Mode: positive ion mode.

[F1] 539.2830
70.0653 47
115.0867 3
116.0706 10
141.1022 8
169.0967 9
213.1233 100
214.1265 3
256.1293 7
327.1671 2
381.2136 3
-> Small ions: 141.1022 C7H13N2O+, 116.0706 C5H10NO2+, 70.0653 C4H8N+. Possible markers: 70.0653 (proline immonium). No confident formula. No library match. Retention 82 s.

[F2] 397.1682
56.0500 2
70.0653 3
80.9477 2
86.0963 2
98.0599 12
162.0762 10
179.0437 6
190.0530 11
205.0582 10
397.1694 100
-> Likely formula C15H26N4O7 ([M+Na]+, ion C15H26N4NaO7+). Another ion of the same compound would help confirm this. Retention 42 s.
Assigned peaks: 397.1694 = C15H26N4NaO7+ (precursor) | 205.0582 = C8H10N2NaO3+ | 162.0762 = C6H12NO4+ | 98.0599 = C5H8NO+ | 86.0963 = C5H12N+ | 70.0653 = C4H8N+ | 56.0500 = C3H6N+

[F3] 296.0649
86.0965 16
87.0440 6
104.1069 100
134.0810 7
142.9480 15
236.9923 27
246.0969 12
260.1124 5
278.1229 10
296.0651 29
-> Likely Glycero-3-phosphocholine, C[N+](C)(C)CCOP(=O)([O-])OCC(O)CO (C8H20NO6P, [M+K]+). Retention 16 s.
Possible structures for C8H20NO6P [M+K]+ (probability): Glycero-3-phosphocholine, C[N+](C)(C)CCOP(=O)([O-])OCC(O)CO, p=0.81 | none of these, p=0.19
Assigned peaks: 296.0651 = C8H20KNO6P+ (precursor) | 236.9923 = C5H11KO6P+ from *CCOP(=O)([O-])OCC(O)CO | 134.0810 = C5H12NO3+ | 104.1069 = C5H14NO+ choline | 87.0440 = C4H7O2+ | 86.0965 = C5H12N+

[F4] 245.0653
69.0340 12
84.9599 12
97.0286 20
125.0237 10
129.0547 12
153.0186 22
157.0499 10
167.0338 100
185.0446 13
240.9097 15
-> Likely formula C10H12O7 ([M+H]+, ion C10H13O7+). Retention 66 s.
Assigned peaks: 185.0446 = C8H9O5+ | 167.0338 = C8H7O4+ | 157.0499 = C7H9O4+ | 153.0186 = C7H5O4+ | 129.0547 = C6H9O3+ | 125.0237 = C6H5O3+ | 97.0286 = C5H5O2+ | 69.0340 = C4H5O+

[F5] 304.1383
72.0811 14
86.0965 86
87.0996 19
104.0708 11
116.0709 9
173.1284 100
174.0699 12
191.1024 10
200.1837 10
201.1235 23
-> Small ions: 116.0709 C5H10NO2+, 104.0708 C4H10NO2+, 86.0965 C5H12N+, 72.0811 C4H10N+. Possible markers: 86.0965 (leucine or isoleucine immonium). No confident formula. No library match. Retention 89 s.

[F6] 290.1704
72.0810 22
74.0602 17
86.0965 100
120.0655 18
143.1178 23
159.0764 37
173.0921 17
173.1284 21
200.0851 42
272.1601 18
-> Likely formula C12H23N3O5 ([M+H]+, ion C12H24N3O5+). Retention 28 s.
Assigned peaks: 272.1601 = C12H22N3O4+ | 173.1284 = C8H17N2O2+ | 173.0921 = C7H13N2O3+ | 159.0764 = C6H11N2O3+ | 143.1178 = C7H15N2O+ | 120.0655 = C4H10NO3+ | 86.0965 = C5H12N+ | 74.0602 = C3H8NO+ | 72.0810 = C4H10N+

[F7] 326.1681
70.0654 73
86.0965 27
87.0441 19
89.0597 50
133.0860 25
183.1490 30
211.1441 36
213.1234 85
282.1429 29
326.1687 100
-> Tentatively Ser-Val-Val, CC(C)C(NC(=O)C(NC(=O)C(N)CO)C(C)C)C(=O)O or a related isomer (C13H25N3O5, [M+Na]+). Another ion of the same compound would help confirm this. Retention 50 s.
Assigned peaks: 326.1687 = C13H25N3NaO5+ (precursor) | 282.1429 = C11H21N3NaO4+ | 213.1234 = C10H17N2O3+ | 211.1441 = C11H19N2O2+ | 183.1490 = C10H19N2O+ | 133.0860 = C6H13O3+ | 89.0597 = C4H9O2+ | 87.0441 = C4H7O2+ | 86.0965 = C5H12N+ | 70.0654 = C4H8N+

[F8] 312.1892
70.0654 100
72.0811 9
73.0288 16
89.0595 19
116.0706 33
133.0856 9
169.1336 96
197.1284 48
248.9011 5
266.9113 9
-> Tentatively Pro-Val-Pro, CC(C)C(NC(=O)C1CCCN1)C(=O)N1CCCC1C(=O)O or a related isomer (C15H25N3O4, [M+H]+). Retention 49 s.
Possible structures for C15H25N3O4 [M+H]+ (probability): Pro-Val-Pro, CC(C)C(NC(=O)C1CCCN1)C(=O)N1CCCC1C(=O)O, p=0.61 | Val-pro-pro, CC(C)C(N)C(=O)N1CCCC1C(=O)N1CCCC1C(=O)O, p=0.06 | none of these, p=0.33
Assigned peaks: 197.1284 = C10H17N2O2+ | 169.1336 = C9H17N2O+ | 116.0706 = C5H10NO2+ | 73.0288 = C3H5O2+ | 72.0811 = C4H10N+ | 70.0654 = C4H8N+

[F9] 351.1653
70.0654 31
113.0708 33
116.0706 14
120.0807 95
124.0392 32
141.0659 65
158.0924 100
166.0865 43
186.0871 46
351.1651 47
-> [M+H]+ of C16H22N4O5; probably Asn-Ala-Phe, CC(NC(=O)C(N)CC(N)=O)C(=O)NC(Cc1ccccc1)C(=O)O or a near isomer. Class: Polypeptides. Retention 77 s.
Possible structures for C16H22N4O5 [M+H]+ (probability): Asn-Ala-Phe, CC(NC(=O)C(N)CC(N)=O)C(=O)NC(Cc1ccccc1)C(=O)O, p=0.73 | none of these, p=0.27
Assigned peaks: 351.1651 = C16H23N4O5+ (precursor) | 186.0871 = C7H12N3O3+ | 166.0865 = C9H12NO2+ | 158.0924 = C6H12N3O2+ | 141.0659 = C6H9N2O2+ | 124.0392 = C6H6NO2+ | 120.0807 = C8H10N+ | 116.0706 = C5H10NO2+ | 113.0708 = C5H9N2O+ | 70.0654 = C4H8N+

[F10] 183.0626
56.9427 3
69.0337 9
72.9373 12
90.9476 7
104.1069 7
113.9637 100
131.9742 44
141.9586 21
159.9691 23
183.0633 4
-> Tentative composition C7H12NaO4+. Much of the strong signal is not assigned to this ion. Retention 33 s.

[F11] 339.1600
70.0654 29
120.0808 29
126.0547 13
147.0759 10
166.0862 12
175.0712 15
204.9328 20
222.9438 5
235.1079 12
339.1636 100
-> Small ions: 120.0808 C8H10N+, 70.0654 C4H8N+. Possible markers: 120.0808 (phenylalanine immonium), 70.0654 (proline immonium). No confident formula. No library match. Retention 56 s.

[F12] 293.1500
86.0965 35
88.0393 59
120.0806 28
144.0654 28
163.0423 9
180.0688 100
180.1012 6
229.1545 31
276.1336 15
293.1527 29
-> Likely formula C15H20N2O4 ([M+H]+, ion C15H21N2O4+). A better scan would help confirm this. Retention 58 s.
Assigned peaks: 293.1527 = C15H21N2O4+ (precursor) | 180.1012 = C10H14NO2+ | 180.0688 = C12H8N2+• | 144.0654 = C6H10NO3+ | 120.0806 = C8H10N+ | 88.0393 = C3H6NO2+ | 86.0965 = C5H12N+

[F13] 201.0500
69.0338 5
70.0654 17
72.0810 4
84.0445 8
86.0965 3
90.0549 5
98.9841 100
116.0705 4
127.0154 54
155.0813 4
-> Small ions: 90.0549 C3H8NO2+, 84.0445 C4H6NO+, 70.0654 C4H8N+. Possible markers: 70.0654 (proline immonium). No confident formula. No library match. Retention 21 s.

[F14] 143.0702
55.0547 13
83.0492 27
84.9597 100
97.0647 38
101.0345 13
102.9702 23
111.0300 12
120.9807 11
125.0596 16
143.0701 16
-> Tentative composition C7H11O3+. Possibly formed in the source. Much of the strong signal is not assigned to this ion. Retention 31 s.

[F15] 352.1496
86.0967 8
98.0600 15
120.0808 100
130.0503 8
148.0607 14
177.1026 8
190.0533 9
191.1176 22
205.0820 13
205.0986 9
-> Tentatively Phe-Gly-Glu, NC(Cc1ccccc1)C(=O)NCC(=O)NC(CCC(=O)O)C(=O)O or a related isomer (C16H21N3O6, [M+H]+). Retention 43 s.
Possible structures for C16H21N3O6 [M+H]+ (probability): Phe-Gly-Glu, NC(Cc1ccccc1)C(=O)NCC(=O)NC(CCC(=O)O)C(=O)O, p=0.59 | none of these, p=0.41
Assigned peaks: 205.0820 = C7H13N2O5+ | 191.1176 = C11H15N2O+ | 177.1026 = C10H13N2O+ | 148.0607 = C5H10NO4+ | 130.0503 = C5H8NO3+ | 120.0808 = C8H10N+ | 98.0600 = C5H8NO+ | 86.0967 = C5H12N+

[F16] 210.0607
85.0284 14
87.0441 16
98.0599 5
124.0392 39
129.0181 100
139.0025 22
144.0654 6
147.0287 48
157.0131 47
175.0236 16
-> Likely Citric acid, O=C(O)CC(O)(CC(=O)O)C(=O)O (C6H8O7, [M+NH4]+). Class: Carboxylic acids and derivatives. Retention 22 s.
Possible structures for C6H8O7 [M+NH4]+ (probability): Citric acid, O=C(O)CC(O)(CC(=O)O)C(=O)O, p=0.89 | none of these, p=0.11
Assigned peaks: 175.0236 = C6H7O6+ | 157.0131 = C6H5O5+ | 147.0287 = C5H7O5+ | 129.0181 = C5H5O4+ | 87.0441 = C4H7O2+ | 85.0284 = C4H5O2+

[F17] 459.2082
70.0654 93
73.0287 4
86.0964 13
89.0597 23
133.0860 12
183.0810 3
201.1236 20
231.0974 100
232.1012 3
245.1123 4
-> Tentative composition C19H31N4O9+. Retention 79 s.
Possible structures for C19H30N4O9 [M+H]+ (probability): CC(C)CC(N)C(=O)NC(CC(=O)O)C(=O)N1CCCC1C(=O)NC(CC(=O)O)C(=O)O (in silico), p=0.07 | CCC(C)C(NC(=O)C(N)CC(=O)O)C(=O)N1CCCC1C(=O)NC(CC(=O)O)C(=O)O (in silico), p=0.03 | none of these, p=0.90
Assigned peaks: 231.0974 = C9H15N2O5+ | 201.1236 = C9H17N2O3+ | 133.0860 = C6H13O3+ | 89.0597 = C4H9O2+ | 86.0964 = C5H12N+ | 70.0654 = C4H8N+

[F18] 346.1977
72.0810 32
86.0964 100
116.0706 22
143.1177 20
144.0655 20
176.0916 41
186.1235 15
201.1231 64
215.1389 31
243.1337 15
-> Likely formula C15H27N3O6 ([M+H]+, ion C15H28N3O6+). A better scan would help confirm this. Retention 97 s.
Assigned peaks: 243.1337 = C11H19N2O4+ | 215.1389 = C10H19N2O3+ | 201.1231 = C9H17N2O3+ | 186.1235 = C8H16N3O2+ | 176.0916 = C7H14NO4+ | 144.0655 = C6H10NO3+ | 143.1177 = C7H15N2O+ | 116.0706 = C5H10NO2+ | 86.0964 = C5H12N+ | 72.0810 = C4H10N+

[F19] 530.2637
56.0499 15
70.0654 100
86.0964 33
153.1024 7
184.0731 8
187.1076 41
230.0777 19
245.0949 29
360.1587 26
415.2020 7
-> Small ions: 153.1024 C8H13N2O+, 86.0964 C5H12N+, 70.0654 C4H8N+, 56.0499 C3H6N+. Possible markers: 70.0654 (proline immonium). No confident formula. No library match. Retention 100 s.

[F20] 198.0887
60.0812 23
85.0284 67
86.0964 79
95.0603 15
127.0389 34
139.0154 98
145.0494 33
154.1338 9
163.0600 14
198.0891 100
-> Neutral losses: C3H9N to 139.0154. Small ions: 95.0603 C5H7N2+, 86.0964 C5H12N+, 85.0284 C4H5O2+, 60.0812 C3H10N+. Possible markers: 85.0284 (the acylcarnitine marker). Formula candidates: C6H17NO4P+ 0.42. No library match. Retention 19 s.

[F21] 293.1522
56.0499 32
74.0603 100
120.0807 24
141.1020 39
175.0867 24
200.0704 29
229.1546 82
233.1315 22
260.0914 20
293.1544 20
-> Likely formula C12H24N2O4S ([M+H]+, ion C12H25N2O4S+). Retention 103 s.
Assigned peaks: 293.1544 = C12H25N2O4S+ (precursor) | 233.1315 = C10H21N2O2S+ | 229.1546 = C11H21N2O3+ | 175.0867 = C10H11N2O+ | 141.1020 = C7H13N2O+ | 120.0807 = C8H10N+ | 74.0603 = C3H8NO+ | 56.0499 = C3H6N+

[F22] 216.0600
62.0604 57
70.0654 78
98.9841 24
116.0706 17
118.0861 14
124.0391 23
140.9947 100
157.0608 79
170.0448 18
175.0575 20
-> Small ions: 157.0608 C6H9N2O3+, 116.0706 C5H10NO2+, 62.0604 C2H8NO+. No confident formula. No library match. Retention 20 s.

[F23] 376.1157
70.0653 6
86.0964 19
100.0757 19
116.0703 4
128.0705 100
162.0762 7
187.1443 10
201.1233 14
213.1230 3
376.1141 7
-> Small ions: 100.0757 C5H10NO+, 86.0964 C5H12N+, 70.0653 C4H8N+. Possible markers: 86.0964 (leucine or isoleucine immonium). Formula candidates: C14H22N3O7S+ 0.21. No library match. Retention 74 s.

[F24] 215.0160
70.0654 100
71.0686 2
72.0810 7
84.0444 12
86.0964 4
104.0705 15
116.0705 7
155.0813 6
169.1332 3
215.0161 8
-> No confident formula. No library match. Retention 22 s.

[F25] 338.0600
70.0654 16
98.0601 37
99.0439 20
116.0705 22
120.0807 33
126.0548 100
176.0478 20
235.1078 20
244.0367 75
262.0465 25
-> Small ions: 120.0807 C8H10N+, 116.0705 C5H10NO2+, 98.0601 C5H8NO+, 70.0654 C4H8N+. Possible markers: 120.0807 (phenylalanine immonium), 70.0654 (proline immonium). Formula candidates: C9H18NNaO9P+ 0.25. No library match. Retention 53 s.

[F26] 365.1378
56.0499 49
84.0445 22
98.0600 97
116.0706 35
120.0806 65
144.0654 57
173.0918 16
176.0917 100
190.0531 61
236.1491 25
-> Small ions: 173.0918 C7H13N2O3+, 144.0654 C6H10NO3+, 120.0806 C8H10N+, 116.0706 C5H10NO2+, 98.0600 C5H8NO+, 84.0445 C4H6NO+, 56.0499 C3H6N+. Possible markers: 120.0806 (phenylalanine immonium), 84.0445 (glutamate or glutamine fragment). Formula candidates: C14H25N2O7S+ 0.16. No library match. Retention 91 s.

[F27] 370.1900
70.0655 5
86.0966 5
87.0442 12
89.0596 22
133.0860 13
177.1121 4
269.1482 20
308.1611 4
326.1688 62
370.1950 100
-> Small ions: 133.0860 C6H13O3+, 89.0596 C4H9O2+, 87.0442 C4H7O2+, 86.0966 C5H12N+, 70.0655 C4H8N+. Possible markers: 133.0860 (polyethylene glycol unit), 89.0596 (polyethylene glycol unit). No confident formula. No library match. Retention 85 s.

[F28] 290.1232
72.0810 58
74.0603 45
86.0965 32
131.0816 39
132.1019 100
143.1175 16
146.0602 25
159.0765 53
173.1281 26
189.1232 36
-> Small ions: 159.0765 C6H11N2O3+, 132.1019 C6H14NO2+, 131.0816 C5H11N2O2+, 86.0965 C5H12N+, 74.0603 C3H8NO+, 72.0810 C4H10N+. Possible markers: 86.0965 (leucine or isoleucine immonium). No confident formula. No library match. Retention 64 s.

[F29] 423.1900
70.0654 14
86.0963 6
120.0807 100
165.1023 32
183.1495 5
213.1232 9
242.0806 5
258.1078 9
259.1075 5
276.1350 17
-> Small ions: 165.1023 C9H13N2O+, 120.0807 C8H10N+, 86.0963 C5H12N+, 70.0654 C4H8N+. Possible markers: 120.0807 (phenylalanine immonium). No confident formula. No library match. Retention 92 s.

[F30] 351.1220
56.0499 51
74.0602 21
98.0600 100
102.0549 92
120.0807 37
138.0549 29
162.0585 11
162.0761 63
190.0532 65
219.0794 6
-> Small ions: 120.0807 C8H10N+, 102.0549 C4H8NO2+, 98.0600 C5H8NO+, 74.0602 C3H8NO+, 56.0499 C3H6N+. Possible markers: 120.0807 (phenylalanine immonium). Formula candidates: C13H23N2O7S+ 0.29. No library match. Retention 62 s.

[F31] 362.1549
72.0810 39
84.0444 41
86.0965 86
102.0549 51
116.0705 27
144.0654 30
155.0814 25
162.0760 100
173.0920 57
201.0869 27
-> Likely formula C14H23N3O8 ([M+H]+, ion C14H24N3O8+). Retention 25 s.
Possible structures for C14H23N3O8 [M+H]+ (probability): COC(=O)C(CCC(=O)O)NC(=O)C(CCC(=O)O)NC(=O)C(C)N (in silico), p=0.05 | CCOC(=O)C(CC(=O)O)NC(=O)C(CCC(=O)O)NC(=O)C(C)N (in silico), p=0.04 | Val-Glu-Asp, CC(C)C(N)C(=O)NC(CCC(=O)O)C(=O)NC(CC(=O)O)C(=O)O, p=0.04 | none of these, p=0.87
Assigned peaks: 201.0869 = C8H13N2O4+ | 173.0920 = C7H13N2O3+ | 162.0760 = C6H12NO4+ | 155.0814 = C7H11N2O2+ | 144.0654 = C6H10NO3+ | 116.0705 = C5H10NO2+ | 102.0549 = C4H8NO2+ | 86.0965 = C5H12N+ | 84.0444 = C4H6NO+ | 72.0810 = C4H10N+

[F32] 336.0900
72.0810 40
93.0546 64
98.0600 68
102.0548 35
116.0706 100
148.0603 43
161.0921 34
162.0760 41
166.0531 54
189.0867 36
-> Small ions: 161.0921 C6H13N2O3+, 116.0706 C5H10NO2+, 102.0548 C4H8NO2+, 98.0600 C5H8NO+, 93.0546 C3H9O3+, 72.0810 C4H10N+. No confident formula. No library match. Retention 21 s.

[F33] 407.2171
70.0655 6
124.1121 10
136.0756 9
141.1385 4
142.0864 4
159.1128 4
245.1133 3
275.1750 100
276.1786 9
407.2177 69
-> Tentative composition C21H31N2O6+. Retention 39 s.
Assigned peaks: 407.2177 = C21H31N2O6+ (precursor) | 275.1750 = C16H23N2O2+ | 136.0756 = C8H10NO+ | 124.1121 = C8H14N+ | 70.0655 = C4H8N+

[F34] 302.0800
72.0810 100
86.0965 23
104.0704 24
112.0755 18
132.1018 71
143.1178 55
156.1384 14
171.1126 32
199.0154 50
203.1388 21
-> Small ions: 143.1178 C7H15N2O+, 104.0704 C4H10NO2+, 86.0965 C5H12N+, 72.0810 C4H10N+. Possible markers: 86.0965 (leucine or isoleucine immonium). Formula candidates: C11H16N3O5S+ 0.39. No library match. Retention 107 s.

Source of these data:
Source given for the study: environmental samples
MS platform: Q Exactive
Preparation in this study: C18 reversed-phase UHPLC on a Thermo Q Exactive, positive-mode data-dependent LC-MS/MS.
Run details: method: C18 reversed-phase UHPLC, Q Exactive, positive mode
Study: EMP 500 Metabolomics
